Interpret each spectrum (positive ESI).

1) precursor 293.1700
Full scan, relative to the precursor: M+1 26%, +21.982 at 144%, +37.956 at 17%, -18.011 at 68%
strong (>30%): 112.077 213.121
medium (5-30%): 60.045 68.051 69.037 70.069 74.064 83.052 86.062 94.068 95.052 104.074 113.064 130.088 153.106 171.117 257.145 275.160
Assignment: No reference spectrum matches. Formula: undetermined. Small ions: 86.062 C4H8NO+, 68.051 C4H6N+, 60.045 C2H6NO+. Elutes at 3.6 min.

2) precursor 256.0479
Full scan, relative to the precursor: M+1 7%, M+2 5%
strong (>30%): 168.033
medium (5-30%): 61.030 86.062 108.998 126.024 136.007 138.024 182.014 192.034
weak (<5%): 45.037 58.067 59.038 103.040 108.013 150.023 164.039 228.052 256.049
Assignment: Probably not a sample metabolite as such: calcium adduct ion, CaC9H14NO5+. Estimated probability 0.58. Elutes at 3.5 min.

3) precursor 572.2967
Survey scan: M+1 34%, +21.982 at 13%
strong (>30%): 387.287
medium (5-30%): 361.271
Assignment: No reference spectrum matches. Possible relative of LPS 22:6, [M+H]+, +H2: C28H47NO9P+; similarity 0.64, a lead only. Formula: undetermined. Elutes at 3.6 min.

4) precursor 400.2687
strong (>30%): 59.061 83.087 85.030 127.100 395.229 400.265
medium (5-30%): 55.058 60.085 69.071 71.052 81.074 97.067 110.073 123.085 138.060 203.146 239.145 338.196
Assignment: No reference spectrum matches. Formula: undetermined. Small ions: 85.030 C4H5O2+, 83.087 C6H11+, 59.061 C2H7N2+. Elutes at 3.6 min.

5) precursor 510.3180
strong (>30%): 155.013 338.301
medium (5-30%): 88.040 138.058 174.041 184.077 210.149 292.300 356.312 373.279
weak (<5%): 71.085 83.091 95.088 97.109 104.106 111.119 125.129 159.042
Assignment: Tentatively CCCCCCCCC=CCCCCCCCCNC(COP(=O)(O)OCC(O)CO)C(=O)O or a related isomer (C24H48NO8P, [M+H]+). Class: Glycerophospholipids. Estimated probability 0.61. Elutes at 3.6 min.
Candidates for C24H48NO8P [M+H]+, with the chance of each: CCCCCCCCC=CCCCCCCCCNC(COP(=O)(O)OCC(O)CO)C(=O)O (61%); other (39%)

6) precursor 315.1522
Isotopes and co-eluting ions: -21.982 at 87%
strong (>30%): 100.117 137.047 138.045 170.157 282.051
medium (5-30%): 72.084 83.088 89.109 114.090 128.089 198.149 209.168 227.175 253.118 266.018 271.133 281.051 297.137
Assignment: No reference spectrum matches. Formula: undetermined. Small ions: 170.157 C10H20NO+, 89.109 C4H13N2+. Elutes at 3.5 min.

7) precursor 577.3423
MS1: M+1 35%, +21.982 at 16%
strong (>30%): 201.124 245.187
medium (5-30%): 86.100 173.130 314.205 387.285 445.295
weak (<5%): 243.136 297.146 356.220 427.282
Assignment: Fragments: 245.187 C12H25N2O3+, 201.124 C9H17N2O3+, 173.130 C8H17N2O2+. C26H49N4O10+; most likely C26H48N4O10 as [M+H]+. No structure assigned. Estimated probability 0.89. Elutes at 3.6 min.

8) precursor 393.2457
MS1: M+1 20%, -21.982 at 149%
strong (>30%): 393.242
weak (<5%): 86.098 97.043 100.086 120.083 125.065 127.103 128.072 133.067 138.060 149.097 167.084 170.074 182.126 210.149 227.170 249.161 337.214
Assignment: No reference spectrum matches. Formula: undetermined. Small ions: 100.086 C4H10N3+, 86.098 C5H12N+. Commonly read as 86.098 (leucine or isoleucine immonium), though other structures fit. Elutes at 3.5 min.

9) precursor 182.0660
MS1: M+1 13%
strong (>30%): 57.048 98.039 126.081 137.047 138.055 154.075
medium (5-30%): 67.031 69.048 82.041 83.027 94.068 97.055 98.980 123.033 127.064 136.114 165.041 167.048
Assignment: C6H8N5O2+; most likely C6H7N5O2 as [M+H]+. No structure assigned. Much of the strong signal is not assigned to this ion. Elutes at 3.5 min.

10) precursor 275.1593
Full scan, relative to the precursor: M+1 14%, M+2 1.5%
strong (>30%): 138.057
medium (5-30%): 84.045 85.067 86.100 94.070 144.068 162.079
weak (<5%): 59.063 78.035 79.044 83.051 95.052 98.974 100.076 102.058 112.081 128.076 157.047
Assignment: Best ion formula, uncertain: C12H23N2O5+. This ion alone may not settle the call. Estimated probability 0.76. Elutes at 3.6 min.

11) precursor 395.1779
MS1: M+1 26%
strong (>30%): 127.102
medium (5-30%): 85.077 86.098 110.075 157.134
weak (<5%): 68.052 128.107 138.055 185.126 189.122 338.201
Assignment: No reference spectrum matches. Formula: undetermined. Small ions: 86.098 C5H12N+, 85.077 C4H9N2+. Elutes at 3.6 min.

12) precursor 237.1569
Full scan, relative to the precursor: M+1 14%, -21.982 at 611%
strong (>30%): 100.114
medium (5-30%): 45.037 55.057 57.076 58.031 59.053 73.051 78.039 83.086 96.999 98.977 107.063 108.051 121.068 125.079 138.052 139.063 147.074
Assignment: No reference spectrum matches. Formula: undetermined. Small ions: 83.086 C6H11+, 58.031 C2H4NO+. Elutes at 3.6 min.

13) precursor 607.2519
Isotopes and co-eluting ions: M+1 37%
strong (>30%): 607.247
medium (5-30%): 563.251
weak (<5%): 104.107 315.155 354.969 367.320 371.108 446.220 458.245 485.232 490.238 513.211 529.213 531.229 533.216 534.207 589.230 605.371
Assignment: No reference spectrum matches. Formula: undetermined. Mass differences fit C6H6 to 529.213. Small ions: 104.107 C5H14NO+. Commonly read as 104.107 (choline), though other structures fit. Elutes at 3.5 min.

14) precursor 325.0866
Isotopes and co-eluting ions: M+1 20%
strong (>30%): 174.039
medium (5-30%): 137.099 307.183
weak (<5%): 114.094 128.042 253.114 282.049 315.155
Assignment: [2M+Na]+ of C5H5N5O, probably guanine, Nc1nc(O)c2[nH]cnc2n1. This ion alone may not settle the call. Estimated probability 0.87. Elutes at 3.5 min.

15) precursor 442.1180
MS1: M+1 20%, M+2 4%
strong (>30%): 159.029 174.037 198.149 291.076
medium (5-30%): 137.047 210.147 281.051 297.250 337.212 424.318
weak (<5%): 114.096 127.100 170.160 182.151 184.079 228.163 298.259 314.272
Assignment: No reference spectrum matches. Candidate ion formulas, none certain: C19H24NO9S+ 0.09. Elutes at 3.6 min.

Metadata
Source: Haliotis discus hannai
Acquired on: ABI Sciex 5600 TripleTOF
Material: hepatopancreas
Acclimation: 30 °C for 62 days
Method: positive ion mode, HILIC
Treatment: 31 °C acute heat for 3 hours
Sample: chromatography: HILIC; Acquity UPLC BEH Amide (100 x 2.1mm, 1.7µm); heat exposure: group H exposure to 31°C for 3hours
Data set: Metabolomics Adaptation of Juvenile Pacific Abalone Haliotis discus hannai to Heat Stress
